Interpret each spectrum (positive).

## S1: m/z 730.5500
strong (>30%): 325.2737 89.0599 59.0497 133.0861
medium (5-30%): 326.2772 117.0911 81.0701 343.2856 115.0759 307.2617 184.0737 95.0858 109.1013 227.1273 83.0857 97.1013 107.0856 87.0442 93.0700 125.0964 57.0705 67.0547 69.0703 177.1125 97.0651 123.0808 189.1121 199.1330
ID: Ranked ion formulas (unconfirmed): C40H76NO10+ 0.18. Low-mass fragments fit 115.0759 C6H11O2+, 109.1013 C8H13+, 107.0856 C8H11+, 97.1013 C7H13+, 97.0651 C6H9O+, 95.0858 C7H11+, 93.0700 C7H9+, 89.0599 C4H9O2+, 87.0442 C4H7O2+, 83.0857 C6H11+, 81.0701 C6H9+, 69.0703 C5H9+, 67.0547 C5H7+, 59.0497 C3H7O+, 57.0705 C4H9+. Possible markers: 89.0599 (polyethylene glycol unit). RT 4.0 min.

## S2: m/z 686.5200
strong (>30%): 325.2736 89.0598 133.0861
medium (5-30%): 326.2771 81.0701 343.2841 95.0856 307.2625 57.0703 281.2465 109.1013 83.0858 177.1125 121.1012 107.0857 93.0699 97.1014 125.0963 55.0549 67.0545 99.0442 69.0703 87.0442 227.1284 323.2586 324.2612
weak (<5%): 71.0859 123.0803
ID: Ranked ion formulas (unconfirmed): C38H72NO9+ 0.49. Low-mass fragments fit 121.1012 C9H13+, 109.1013 C8H13+, 107.0857 C8H11+, 97.1014 C7H13+, 95.0856 C7H11+, 93.0699 C7H9+, 89.0598 C4H9O2+, 87.0442 C4H7O2+, 83.0858 C6H11+, 81.0701 C6H9+, 69.0703 C5H9+, 67.0545 C5H7+, 57.0703 C4H9+, 55.0549 C4H7+. Possible markers: 89.0598 (polyethylene glycol unit). RT 4.0 min.

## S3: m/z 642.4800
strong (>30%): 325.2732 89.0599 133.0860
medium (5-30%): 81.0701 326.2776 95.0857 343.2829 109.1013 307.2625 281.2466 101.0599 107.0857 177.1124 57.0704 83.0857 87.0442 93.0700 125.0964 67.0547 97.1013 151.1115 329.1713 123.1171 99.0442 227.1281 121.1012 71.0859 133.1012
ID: Low-mass fragments fit 123.1171 C9H15+, 121.1012 C9H13+, 109.1013 C8H13+, 107.0857 C8H11+, 97.1013 C7H13+, 95.0857 C7H11+, 93.0700 C7H9+, 89.0599 C4H9O2+, 87.0442 C4H7O2+, 83.0857 C6H11+, 81.0701 C6H9+, 71.0859 C5H11+, 67.0547 C5H7+, 57.0704 C4H9+. Possible markers: 89.0599 (polyethylene glycol unit). RT 4.0 min.

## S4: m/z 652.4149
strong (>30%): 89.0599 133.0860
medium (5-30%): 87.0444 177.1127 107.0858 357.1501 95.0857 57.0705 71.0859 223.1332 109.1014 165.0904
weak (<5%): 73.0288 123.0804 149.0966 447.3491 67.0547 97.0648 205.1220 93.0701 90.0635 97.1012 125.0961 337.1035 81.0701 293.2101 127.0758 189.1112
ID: Likely HO-PEG14-OH, OCCOCCOCCOCCOCCOCCOCCOCCOCCOCCOCCOCCOCCOCCO or a close isomer (C28H58O15, [M+NH4]+). (p = 0.77). RT 4.1 min.
Annotated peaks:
223.1332: C13H19O3+
177.1127: C8H17O4+
165.0904: C10H13O2+
149.0966: C10H13O+
123.0804: C8H11O+
109.1014: C8H13+
107.0858: C8H11+
95.0857: C7H11+
89.0599: C4H9O2+
87.0444: C4H7O2+
73.0288: C3H5O2+
71.0859: C5H11+
57.0705: C4H9+
Structure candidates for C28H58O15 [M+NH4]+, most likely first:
0.28 HO-PEG14-OH, OCCOCCOCCOCCOCCOCCOCCOCCOCCOCCOCCOCCOCCOCCO
0.72 other

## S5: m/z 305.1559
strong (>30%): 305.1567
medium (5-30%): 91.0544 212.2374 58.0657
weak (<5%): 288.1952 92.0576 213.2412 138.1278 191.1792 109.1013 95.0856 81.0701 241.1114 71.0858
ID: [M+Na]+ of C12H26O7; best candidate, uncertain: Hexaethylene glycol, OCCOCCOCCOCCOCCOCCO. This ion alone may not settle the call. (p = 0.69). RT 4.1 min.
Annotated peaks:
305.1567: precursor
109.1013: C8H13+
95.0856: C7H11+
91.0544: C7H7+
81.0701: C6H9+
71.0858: C5H11+

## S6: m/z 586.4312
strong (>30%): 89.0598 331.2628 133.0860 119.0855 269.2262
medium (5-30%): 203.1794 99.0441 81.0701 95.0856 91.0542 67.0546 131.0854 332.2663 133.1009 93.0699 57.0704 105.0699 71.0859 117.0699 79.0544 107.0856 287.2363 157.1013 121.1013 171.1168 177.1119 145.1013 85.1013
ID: Ion formula probably C32H60NO8+. The call may need more than this one scan. (p = 0.56). RT 5.0 min.
Annotated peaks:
287.2363: C20H31O+
269.2262: C20H29+
203.1794: C15H23+
171.1168: C13H15+
157.1013: C12H13+
145.1013: C11H13+
131.0854: C10H11+
121.1013: C9H13+
119.0855: C9H11+
117.0699: C9H9+
107.0856: C8H11+
105.0699: C8H9+
99.0441: C5H7O2+
95.0856: C7H11+
93.0699: C7H9+
91.0542: C7H7+
85.1013: C6H13+
81.0701: C6H9+
79.0544: C6H7+
71.0859: C5H11+
67.0546: C5H7+
57.0704: C4H9+

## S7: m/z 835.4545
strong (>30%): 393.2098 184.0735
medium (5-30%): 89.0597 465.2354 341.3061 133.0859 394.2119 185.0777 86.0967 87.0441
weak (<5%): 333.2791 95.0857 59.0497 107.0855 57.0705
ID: Low-mass fragments fit 89.0597 C4H9O2+, 87.0441 C4H7O2+, 86.0967 C5H12N+. Possible markers: 89.0597 (polyethylene glycol unit). RT 5.1 min.

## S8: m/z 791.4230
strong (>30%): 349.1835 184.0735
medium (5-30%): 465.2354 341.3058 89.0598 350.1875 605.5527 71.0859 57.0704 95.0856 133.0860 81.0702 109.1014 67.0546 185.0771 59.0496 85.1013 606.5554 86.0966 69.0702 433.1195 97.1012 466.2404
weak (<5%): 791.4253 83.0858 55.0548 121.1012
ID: Low-mass fragments fit 109.1014 C8H13+, 97.1012 C7H13+, 95.0856 C7H11+, 89.0598 C4H9O2+, 86.0966 C5H12N+, 85.1013 C6H13+, 81.0702 C6H9+, 71.0859 C5H11+, 69.0702 C5H9+, 67.0546 C5H7+, 59.0496 C3H7O+, 57.0704 C4H9+. RT 5.1 min.

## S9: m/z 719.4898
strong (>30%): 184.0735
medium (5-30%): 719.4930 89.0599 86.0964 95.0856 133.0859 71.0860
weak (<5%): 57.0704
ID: Low-mass fragments fit 95.0856 C7H11+, 89.0599 C4H9O2+, 86.0964 C5H12N+, 71.0860 C5H11+. RT 5.2 min.

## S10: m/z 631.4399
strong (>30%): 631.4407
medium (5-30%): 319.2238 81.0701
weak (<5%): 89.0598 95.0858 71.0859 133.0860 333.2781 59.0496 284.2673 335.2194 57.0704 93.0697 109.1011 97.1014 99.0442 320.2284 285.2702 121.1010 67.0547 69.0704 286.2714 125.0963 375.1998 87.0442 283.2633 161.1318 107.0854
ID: Likely CCCCCCCCCCCCCCCC(=O)OCCOCCOCCOCCOCCOCCOCCOCCO or a close isomer (C32H64O10, [M+Na]+). Likely class: Fatty Acyls. This ion alone may not settle the call. (p = 0.74). RT 5.3 min.
Annotated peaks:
631.4407: precursor
375.1998: C16H32NaO8+
283.2633: C18H35O2+
161.1318: C12H17+
125.0963: C8H13O+
121.1010: C9H13+
109.1011: C8H13+
107.0854: C8H11+
99.0442: C5H7O2+
97.1014: C7H13+
95.0858: C7H11+
93.0697: C7H9+
89.0598: C4H9O2+
87.0442: C4H7O2+
81.0701: C6H9+
71.0859: C5H11+
69.0704: C5H9+
67.0547: C5H7+
59.0496: C3H7O+
57.0704: C4H9+

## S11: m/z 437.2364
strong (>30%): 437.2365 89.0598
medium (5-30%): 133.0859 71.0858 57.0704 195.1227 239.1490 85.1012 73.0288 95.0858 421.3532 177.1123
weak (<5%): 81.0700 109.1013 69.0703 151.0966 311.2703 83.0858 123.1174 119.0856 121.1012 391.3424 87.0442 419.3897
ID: Likely Nonaethylene glycol, OCCOCCOCCOCCOCCOCCOCCOCCOCCO (C18H38O10, [M+Na]+). Likely class: Organooxygen compounds. This ion alone may not settle the call. (p = 0.74). RT 5.4 min.
Annotated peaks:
437.2365: precursor
239.1490: C10H23O6+
195.1227: C8H19O5+
177.1123: C8H17O4+
151.0966: C6H15O4+
123.1174: C9H15+
109.1013: C8H13+
95.0858: C7H11+
89.0598: C4H9O2+
85.1012: C6H13+
83.0858: C6H11+
81.0700: C6H9+
73.0288: C3H5O2+
71.0858: C5H11+
69.0703: C5H9+
57.0704: C4H9+

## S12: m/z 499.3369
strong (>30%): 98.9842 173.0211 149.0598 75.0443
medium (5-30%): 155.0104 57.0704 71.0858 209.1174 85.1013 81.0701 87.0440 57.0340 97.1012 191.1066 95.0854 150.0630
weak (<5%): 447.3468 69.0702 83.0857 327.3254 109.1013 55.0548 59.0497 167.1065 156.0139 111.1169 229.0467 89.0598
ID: Tentatively the lipid LPG O-18:0 (C24H51O8P, [M+H]+). (p = 0.53). RT 5.4 min.
Annotated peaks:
209.1174: C12H17O3+
191.1066: C12H15O2+
173.0211: C3H10O6P+
155.0104: C3H8O5P+
149.0598: C9H9O2+
98.9842: H4O4P+
97.1012: C7H13+
95.0854: C7H11+
87.0440: C4H7O2+
85.1013: C6H13+
83.0857: C6H11+
81.0701: C6H9+
75.0443: C3H7O2+
71.0858: C5H11+
69.0702: C5H9+
57.0704: C4H9+
57.0340: C3H5O+

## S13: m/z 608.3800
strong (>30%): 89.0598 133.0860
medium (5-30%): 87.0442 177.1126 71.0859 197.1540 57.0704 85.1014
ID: Likely HO-PEG13-OH, OCCOCCOCCOCCOCCOCCOCCOCCOCCOCCOCCOCCOCCO or a close isomer (C26H54O14, [M+NH4]+). Likely class: Organooxygen compounds. (p = 0.83). RT 5.7 min.
Annotated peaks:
197.1540: C12H21O2+
177.1126: C8H17O4+
89.0598: C4H9O2+
87.0442: C4H7O2+
85.1014: C6H13+
71.0859: C5H11+
57.0704: C4H9+
Structure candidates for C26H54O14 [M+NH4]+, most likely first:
0.39 HO-PEG13-OH, OCCOCCOCCOCCOCCOCCOCCOCCOCCOCCOCCOCCOCCO
0.61 other

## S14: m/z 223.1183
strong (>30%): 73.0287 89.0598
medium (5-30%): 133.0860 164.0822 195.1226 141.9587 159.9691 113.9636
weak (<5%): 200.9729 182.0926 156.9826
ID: Likely 2-[2-[2-(2-hydroxyethoxy)ethoxy]ethoxy]ethyl formate, O=COCCOCCOCCOCCO (C9H18O6, [M+H]+). Likely class: Carboxylic acids and derivatives. (p = 0.74). RT 5.8 min.
Annotated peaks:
195.1226: C8H19O5+ (loss of CO)
89.0598: C4H9O2+
73.0287: C3H5O2+
Structure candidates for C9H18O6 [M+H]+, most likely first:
0.74 2-[2-[2-(2-hydroxyethoxy)ethoxy]ethoxy]ethyl formate, O=COCCOCCOCCOCCO
0.26 other

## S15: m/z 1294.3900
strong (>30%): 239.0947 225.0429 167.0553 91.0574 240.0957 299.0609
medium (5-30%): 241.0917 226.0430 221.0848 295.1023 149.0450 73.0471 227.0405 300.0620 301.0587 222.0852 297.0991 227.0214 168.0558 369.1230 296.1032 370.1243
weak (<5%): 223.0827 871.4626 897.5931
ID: Reads as siloxane background ion. (p = 0.95). RT 6.0 min.

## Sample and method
Source: Homo sapiens
Instrument: Q Exactive
Extract: ethanol-water (9:1)
Material: feces
Method: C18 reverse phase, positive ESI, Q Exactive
Time: day 7
MassIVE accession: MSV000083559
